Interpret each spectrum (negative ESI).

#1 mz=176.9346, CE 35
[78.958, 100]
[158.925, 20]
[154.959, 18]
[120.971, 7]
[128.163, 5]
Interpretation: Likely inorganic or metal-containing ion. (p = 0.80). RT 1302 s.

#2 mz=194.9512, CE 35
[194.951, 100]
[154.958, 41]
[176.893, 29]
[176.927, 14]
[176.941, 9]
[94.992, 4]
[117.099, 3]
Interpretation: Likely inorganic or metal-containing ion. (p = 0.80). RT 1306 s.

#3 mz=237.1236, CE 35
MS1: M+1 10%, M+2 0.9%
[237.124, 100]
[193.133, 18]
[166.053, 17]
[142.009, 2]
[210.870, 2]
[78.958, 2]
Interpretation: Ion formula probably C12H17N2O3-. This scan alone may not settle the call. RT 1313 s.

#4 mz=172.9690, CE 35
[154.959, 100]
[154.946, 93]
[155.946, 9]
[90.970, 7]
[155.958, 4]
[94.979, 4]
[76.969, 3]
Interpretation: Likely inorganic or metal-containing ion. (p = 0.80) The spectrum may be mixed. RT 1313 s.

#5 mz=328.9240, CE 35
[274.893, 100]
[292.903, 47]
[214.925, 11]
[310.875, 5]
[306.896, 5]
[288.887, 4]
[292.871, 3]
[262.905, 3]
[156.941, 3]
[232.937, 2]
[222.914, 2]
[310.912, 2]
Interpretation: Likely inorganic or metal-containing ion. (p = 0.80). RT 1316 s.

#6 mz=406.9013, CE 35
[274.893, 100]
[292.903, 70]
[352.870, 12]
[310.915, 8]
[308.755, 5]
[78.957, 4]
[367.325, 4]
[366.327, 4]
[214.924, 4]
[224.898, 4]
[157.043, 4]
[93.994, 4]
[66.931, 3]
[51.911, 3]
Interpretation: Likely inorganic or metal-containing ion. (p = 0.80). RT 1323 s.

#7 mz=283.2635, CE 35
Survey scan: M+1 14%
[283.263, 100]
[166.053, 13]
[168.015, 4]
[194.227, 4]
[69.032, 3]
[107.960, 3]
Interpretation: Ion formula probably C18H35O2-. RT 1323 s.

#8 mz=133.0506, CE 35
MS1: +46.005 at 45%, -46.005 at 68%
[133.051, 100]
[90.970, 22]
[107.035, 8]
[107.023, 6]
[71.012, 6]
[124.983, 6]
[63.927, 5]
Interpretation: The ion is C5H9O4-. This scan alone may not settle the call. RT 1326 s.

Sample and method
Sample origin: Mus musculus
Instrument: Thermo Q Exactive Orbitrap
Sample: time: embryonic day 15; treatment: 13C-glucose infusion of dam for 3 hours; material: fetal brain; health: normal pregnancy (euglycemic); genotype: wild type dam
Data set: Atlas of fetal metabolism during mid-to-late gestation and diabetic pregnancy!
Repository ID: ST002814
